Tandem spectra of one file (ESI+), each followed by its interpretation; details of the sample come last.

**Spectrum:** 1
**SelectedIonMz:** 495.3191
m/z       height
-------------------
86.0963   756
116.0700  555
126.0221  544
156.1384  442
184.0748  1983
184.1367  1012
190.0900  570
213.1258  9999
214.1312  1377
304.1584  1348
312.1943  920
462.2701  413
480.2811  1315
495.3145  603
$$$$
Fragments with one fitting formula: 116.0700 C5H10NO2+, 86.0963 C5H12N+. Tentative formulas, best first: C23H48N2O7P+ (score 0.28, explains 84%); C25H43N4O6+ (score 0.26, explains 81%). Eluted at 247 s.

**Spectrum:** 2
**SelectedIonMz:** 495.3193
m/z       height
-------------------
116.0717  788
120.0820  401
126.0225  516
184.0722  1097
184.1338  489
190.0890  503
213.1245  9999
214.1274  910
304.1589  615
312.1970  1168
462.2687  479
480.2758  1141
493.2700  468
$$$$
Best ion formula, uncertain: C25H43N4O6+. Eluted at 245 s.
Fragment ions: 304.1589: C17H22NO4+; 213.1245: C10H17N2O3+; 190.0890: C11H12NO2+; 184.1338: C10H18NO2+; 184.0722: C7H10N3O3+; 120.0820: C8H10N+; 116.0717: C5H10NO2+

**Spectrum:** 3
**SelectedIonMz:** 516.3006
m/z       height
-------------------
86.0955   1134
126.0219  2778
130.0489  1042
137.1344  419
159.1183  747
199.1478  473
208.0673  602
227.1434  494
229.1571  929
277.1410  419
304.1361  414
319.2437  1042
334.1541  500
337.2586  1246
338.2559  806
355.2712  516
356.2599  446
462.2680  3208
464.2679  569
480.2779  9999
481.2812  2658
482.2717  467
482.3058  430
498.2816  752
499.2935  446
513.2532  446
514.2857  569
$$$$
[M+H]+ of C26H45NO7S; best candidate, uncertain: taurohyocholic acid, CC(CCC(=O)NCCS(=O)(=O)O)C1CCC2C3C(O)C(O)C4CC(O)CCC4(C)C3CCC12C. Eluted at 242 s.
Candidates for C26H45NO7S [M+H]+, with the chance of each: taurohyocholic acid, CC(CCC(=O)NCCS(=O)(=O)O)C1CCC2C3C(O)C(O)C4CC(O)CCC4(C)C3CCC12C (0.53); CC(CCC(=O)NCCS(=O)(=O)O)C1CCC2C3CC(O)C4CC(O)CCC4(C)C3CC(O)C12C (0.07); CC(CCC(=O)NCCS(=O)(=O)O)C1CCC2C3(O)CCC4CC(O)CCC4(C)C3CC(O)C12C (0.05); other (0.35)
Fragment ions: 480.2779: C26H42NO5S+ (loss of 2 H2O); 464.2679: C22H42NO7S+ (loss of C4H4); 462.2680: C26H40NO4S+ (loss of 3 H2O); 355.2712: C21H39O2S+; 227.1434: C16H19O+; 199.1478: C15H19+; 159.1183: C12H15+; 137.1344: C10H17+; 130.0489: C5H8NO3+; 126.0219: C2H8NO3S+; 86.0955: C5H12N+

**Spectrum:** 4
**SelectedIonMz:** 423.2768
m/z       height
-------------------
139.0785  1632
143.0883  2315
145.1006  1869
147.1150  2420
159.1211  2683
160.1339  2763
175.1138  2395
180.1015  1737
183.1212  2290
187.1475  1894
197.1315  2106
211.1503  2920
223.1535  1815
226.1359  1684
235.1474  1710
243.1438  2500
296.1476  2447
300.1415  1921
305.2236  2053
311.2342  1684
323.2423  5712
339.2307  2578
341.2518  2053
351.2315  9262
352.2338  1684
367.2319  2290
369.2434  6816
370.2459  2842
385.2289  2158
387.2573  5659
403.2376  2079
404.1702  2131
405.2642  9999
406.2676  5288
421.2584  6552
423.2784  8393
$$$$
Best ion formula, uncertain: C24H39O6+. Class: Steroids and steroid derivatives. Eluted at 246 s.
Candidates for C24H38O6 [M+H]+, with the chance of each: CC(CCC(=O)O)C1CCC2C3C(O)CC4CC(O)CCC4(C)C3C(=O)C(O)C12C (0.14); CC(CCC(=O)O)C1CCC2C3C(=O)C(O)C4CC(O)CCC4(C)C3CC(O)C12C (0.04); other (0.82)
Fragment ions: 423.2784: C24H39O6+ (precursor); 405.2642: C24H37O5+ (loss of H2O); 387.2573: C24H35O4+ (loss of 2 H2O); 369.2434: C24H33O3+ (loss of 3 H2O); 351.2315: C24H31O2+ (loss of H8O4); 341.2518: C23H33O2+ (loss of CH6O4); 339.2307: C23H31O2+ (loss of CH8O4); 323.2423: C16H35O6+; 223.1535: C10H23O5+; 211.1503: C16H19+; 197.1315: C15H17+; 187.1475: C14H19+; 175.1138: C12H15O+; 145.1006: C11H13+

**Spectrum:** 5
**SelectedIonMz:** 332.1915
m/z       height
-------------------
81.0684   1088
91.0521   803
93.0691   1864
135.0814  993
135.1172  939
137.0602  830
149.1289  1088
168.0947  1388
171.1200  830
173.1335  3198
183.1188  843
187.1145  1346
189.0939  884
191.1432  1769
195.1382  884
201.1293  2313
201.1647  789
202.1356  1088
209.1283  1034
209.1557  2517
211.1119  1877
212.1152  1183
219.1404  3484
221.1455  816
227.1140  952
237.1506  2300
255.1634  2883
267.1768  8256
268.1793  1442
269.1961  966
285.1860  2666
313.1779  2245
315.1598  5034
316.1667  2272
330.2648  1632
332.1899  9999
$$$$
Unassigned. Eluted at 248 s.

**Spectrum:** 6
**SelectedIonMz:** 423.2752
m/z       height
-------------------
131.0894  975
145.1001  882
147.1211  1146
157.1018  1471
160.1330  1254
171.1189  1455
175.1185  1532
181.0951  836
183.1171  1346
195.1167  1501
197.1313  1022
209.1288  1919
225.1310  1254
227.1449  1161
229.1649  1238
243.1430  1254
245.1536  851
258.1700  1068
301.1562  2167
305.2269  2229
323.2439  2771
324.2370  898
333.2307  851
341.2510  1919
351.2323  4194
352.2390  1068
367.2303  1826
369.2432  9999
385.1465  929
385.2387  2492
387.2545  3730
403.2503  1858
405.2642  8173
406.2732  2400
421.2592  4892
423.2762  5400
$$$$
Best ion formula, uncertain: C24H39O6+. Eluted at 248 s.
Candidates for C24H38O6 [M+H]+, with the chance of each: CC(CCC(=O)O)C1CCC2C3C(O)CC4CC(O)CCC4(C)C3C(=O)C(O)C12C (0.14); CC(CCC(=O)O)C1CCC2C3C(O)CC4CC(O)CCC4(C)C3(O)CC(=O)C12C (0.04); CC(CCC(=O)O)C1CCC2C3C(=O)C(O)C4CC(O)CCC4(C)C3CC(O)C12C (0.03); other (0.79)
Fragment ions: 423.2762: C24H39O6+ (precursor); 405.2642: C24H37O5+ (loss of H2O); 387.2545: C24H35O4+ (loss of 2 H2O); 369.2432: C24H33O3+ (loss of 3 H2O); 351.2323: C24H31O2+ (loss of H8O4); 341.2510: C23H33O2+ (loss of CH6O4); 333.2307: C17H33O6+ (loss of C7H6); 323.2439: C16H35O6+; 305.2269: C23H29+; 245.1536: C16H21O2+; 227.1449: C16H19O+; 225.1310: C16H17O+; 197.1313: C15H17+; 195.1167: C15H15+; 183.1171: C14H15+; 171.1189: C13H15+; 157.1018: C12H13+; 145.1001: C11H13+

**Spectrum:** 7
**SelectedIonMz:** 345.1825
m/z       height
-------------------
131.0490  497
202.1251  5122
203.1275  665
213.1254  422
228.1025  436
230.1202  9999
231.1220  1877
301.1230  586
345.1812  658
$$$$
Ion C19H25N2O4+, likely [M+H]+ of C19H24N2O4; structure open. Eluted at 241 s.
Candidates for C19H24N2O4 [M+H]+, with the chance of each: CC(C)C(NC(=O)C=Cc1ccccc1)C(=O)N1CCCC1C(=O)O (0.16); O=C(O)C1CCCN1C(=O)C1CCCN1C(=O)CCc1ccccc1 (in silico) (0.07); other (0.77)
Fragment ions: 345.1812: C19H25N2O4+ (precursor); 301.1230: C16H17N2O4+ (loss of C3H8); 230.1202: C14H16NO2+; 228.1025: C14H14NO2+; 213.1254: C10H17N2O3+; 202.1251: C13H16NO+; 131.0490: C9H7O+

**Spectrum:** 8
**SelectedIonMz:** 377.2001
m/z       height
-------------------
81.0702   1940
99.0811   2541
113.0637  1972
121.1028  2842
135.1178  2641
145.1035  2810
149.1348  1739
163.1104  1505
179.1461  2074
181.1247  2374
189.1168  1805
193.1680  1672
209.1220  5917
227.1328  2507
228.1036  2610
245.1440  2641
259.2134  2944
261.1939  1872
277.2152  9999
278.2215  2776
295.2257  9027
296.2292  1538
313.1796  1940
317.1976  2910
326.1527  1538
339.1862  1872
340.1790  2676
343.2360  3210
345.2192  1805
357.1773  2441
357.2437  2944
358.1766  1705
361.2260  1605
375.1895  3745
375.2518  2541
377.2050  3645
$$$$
Fragments with one fitting formula: 149.1348 C11H17+, 135.1178 C10H15+, 121.1028 C9H13+. Eluted at 252 s.

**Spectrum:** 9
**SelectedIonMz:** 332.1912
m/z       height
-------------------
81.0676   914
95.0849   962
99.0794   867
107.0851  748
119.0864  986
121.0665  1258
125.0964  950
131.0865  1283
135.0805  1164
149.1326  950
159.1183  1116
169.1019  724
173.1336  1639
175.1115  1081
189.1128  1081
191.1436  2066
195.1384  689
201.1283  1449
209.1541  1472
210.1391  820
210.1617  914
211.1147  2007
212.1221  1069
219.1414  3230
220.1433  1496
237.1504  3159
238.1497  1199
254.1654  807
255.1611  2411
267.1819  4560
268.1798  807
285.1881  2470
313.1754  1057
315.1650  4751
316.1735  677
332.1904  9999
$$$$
Losses from the precursor: NH3 to 315.1650. Tentative formulas, best first: C16H30NO4S+ (score 0.79, explains 96%). Assuming C16H30NO4S+: assigned ions: 315.1650 C16H27O4S+, 255.1611 C14H23O4+, 238.1497 C10H24NO3S+, 237.1504 C14H21O3+, 211.1147 C12H19OS+, 209.1541 C13H21O2+, 201.1283 C14H17O+, 195.1384 C12H19O2+, 191.1436 C13H19O+, 189.1128 C9H17O4+, 175.1115 C12H15O+, 173.1336 C13H17+, 169.1019 C13H13+, 159.1183 C12H15+, 149.1326 C11H17+, 135.0805 C9H11O+, 131.0865 C10H11+, 125.0964 C8H13O+, 121.0665 C8H9O+, 119.0864 C9H11+, 107.0851 C8H11+, 99.0794 C6H11O+, 95.0849 C7H11+. Eluted at 247 s.

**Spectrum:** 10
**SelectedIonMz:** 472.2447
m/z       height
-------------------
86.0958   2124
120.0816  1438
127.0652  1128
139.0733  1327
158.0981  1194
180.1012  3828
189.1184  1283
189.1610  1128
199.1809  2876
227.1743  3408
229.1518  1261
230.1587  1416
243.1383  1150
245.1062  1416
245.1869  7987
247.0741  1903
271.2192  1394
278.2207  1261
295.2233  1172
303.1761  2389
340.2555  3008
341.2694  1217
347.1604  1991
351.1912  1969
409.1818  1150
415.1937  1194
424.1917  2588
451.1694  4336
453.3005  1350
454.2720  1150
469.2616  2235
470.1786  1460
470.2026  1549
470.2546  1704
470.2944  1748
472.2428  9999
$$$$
Fragments with one fitting formula: 120.0816 C8H10N+, 86.0958 C5H12N+. Commonly read as 120.0816 (phenylalanine immonium), 86.0958 (leucine or isoleucine immonium), though other structures fit. Eluted at 244 s.

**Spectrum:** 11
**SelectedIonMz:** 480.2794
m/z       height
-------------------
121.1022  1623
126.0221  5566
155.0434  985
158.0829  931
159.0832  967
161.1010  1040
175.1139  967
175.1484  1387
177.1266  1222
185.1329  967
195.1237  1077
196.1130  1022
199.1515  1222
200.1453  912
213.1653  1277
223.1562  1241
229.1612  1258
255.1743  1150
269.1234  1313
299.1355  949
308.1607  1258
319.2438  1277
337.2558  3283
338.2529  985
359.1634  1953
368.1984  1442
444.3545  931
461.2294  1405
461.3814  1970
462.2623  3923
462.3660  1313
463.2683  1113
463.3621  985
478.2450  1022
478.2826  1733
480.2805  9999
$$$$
Best ion formula, uncertain: C26H42NO5S+. May be an in-source fragment. Eluted at 245 s.
Fragment ions: 480.2805: C26H42NO5S+ (precursor); 299.1355: C15H23O4S+; 269.1234: C14H21O3S+; 255.1743: C18H23O+; 223.1562: C10H23O5+; 213.1653: C16H21+; 200.1453: C14H18N+; 199.1515: C12H23S+; 196.1130: C14H14N+; 195.1237: C8H19O5+; 185.1329: C14H17+; 177.1266: C12H17O+; 175.1484: C13H19+; 175.1139: C12H15O+; 161.1010: C8H17OS+; 159.0832: C8H15OS+; 158.0829: C7H12NO3+; 126.0221: C2H8NO3S+; 121.1022: C9H13+

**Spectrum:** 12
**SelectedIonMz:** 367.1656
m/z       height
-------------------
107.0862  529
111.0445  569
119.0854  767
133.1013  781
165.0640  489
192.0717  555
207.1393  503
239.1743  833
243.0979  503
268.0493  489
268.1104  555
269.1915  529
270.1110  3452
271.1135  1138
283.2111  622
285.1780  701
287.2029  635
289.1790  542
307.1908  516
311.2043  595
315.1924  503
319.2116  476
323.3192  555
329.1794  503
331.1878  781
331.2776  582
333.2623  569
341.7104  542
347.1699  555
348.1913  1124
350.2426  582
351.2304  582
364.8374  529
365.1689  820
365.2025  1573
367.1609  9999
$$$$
Best ion formula, uncertain: C19H24N2NaO4+. This scan alone may not settle the call. Eluted at 240 s.

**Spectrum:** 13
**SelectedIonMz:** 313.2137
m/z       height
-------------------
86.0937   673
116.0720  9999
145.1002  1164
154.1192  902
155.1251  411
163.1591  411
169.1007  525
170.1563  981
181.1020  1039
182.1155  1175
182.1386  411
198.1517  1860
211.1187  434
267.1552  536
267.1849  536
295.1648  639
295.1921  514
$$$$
Best ion formula, uncertain: C16H29N2O4+. Eluted at 253 s.
Fragment ions: 198.1517: C11H20NO2+; 181.1020: C14H13+; 170.1563: C10H20NO+; 169.1007: C13H13+; 145.1002: C11H13+; 116.0720: C5H10NO2+

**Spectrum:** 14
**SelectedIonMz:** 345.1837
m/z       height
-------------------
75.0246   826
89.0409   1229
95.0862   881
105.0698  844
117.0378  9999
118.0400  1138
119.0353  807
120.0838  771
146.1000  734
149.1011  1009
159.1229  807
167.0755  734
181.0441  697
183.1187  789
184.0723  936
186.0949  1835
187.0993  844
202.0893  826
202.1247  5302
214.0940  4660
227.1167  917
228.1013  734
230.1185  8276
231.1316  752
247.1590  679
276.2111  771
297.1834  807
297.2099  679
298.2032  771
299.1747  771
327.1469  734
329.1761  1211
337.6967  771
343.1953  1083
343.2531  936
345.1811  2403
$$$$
Best ion formula, uncertain: C19H25N2O4+. This scan alone may not settle the call. Eluted at 244 s.
Candidates for C19H24N2O4 [M+H]+, with the chance of each: CC(C)C(NC(=O)C=Cc1ccccc1)C(=O)N1CCCC1C(=O)O (0.12); O=C(O)C1CCCN1C(=O)C1CCCN1C(=O)CCc1ccccc1 (in silico) (0.05); other (0.83)
Fragment ions: 345.1811: C19H25N2O4+ (precursor); 299.1747: C18H23N2O2+ (loss of CH2O2); 230.1185: C14H16NO2+; 228.1013: C14H14NO2+; 202.1247: C13H16NO+; 202.0893: C12H12NO2+; 183.1187: C14H15+; 119.0353: C4H7O4+; 105.0698: C8H9+; 95.0862: C7H11+

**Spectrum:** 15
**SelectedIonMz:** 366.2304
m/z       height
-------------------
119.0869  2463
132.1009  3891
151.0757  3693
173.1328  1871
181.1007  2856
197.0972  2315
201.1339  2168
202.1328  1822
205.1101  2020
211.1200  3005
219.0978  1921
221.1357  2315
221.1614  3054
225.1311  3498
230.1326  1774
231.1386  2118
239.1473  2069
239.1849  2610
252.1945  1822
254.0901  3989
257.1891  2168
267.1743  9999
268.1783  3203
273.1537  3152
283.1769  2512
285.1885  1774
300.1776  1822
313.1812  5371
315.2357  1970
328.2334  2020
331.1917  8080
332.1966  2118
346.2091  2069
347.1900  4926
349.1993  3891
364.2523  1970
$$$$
Losses from the precursor: H2O + NH3 to 331.1917. Tentative formulas, best first: C20H32NO5+ (score 0.32, explains 71%). Eluted at 249 s.

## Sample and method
Organism or sample type: Mus musculus
MS platform: maXis
Study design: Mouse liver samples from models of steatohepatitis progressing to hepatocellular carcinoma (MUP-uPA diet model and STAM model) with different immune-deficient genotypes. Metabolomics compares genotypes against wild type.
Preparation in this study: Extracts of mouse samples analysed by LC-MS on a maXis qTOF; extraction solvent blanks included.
Sample metadata: genotype: Rag1 knockout; model: MUP-uPA
Project: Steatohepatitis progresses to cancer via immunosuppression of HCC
Keywords: HCC, NAFLD, NASH
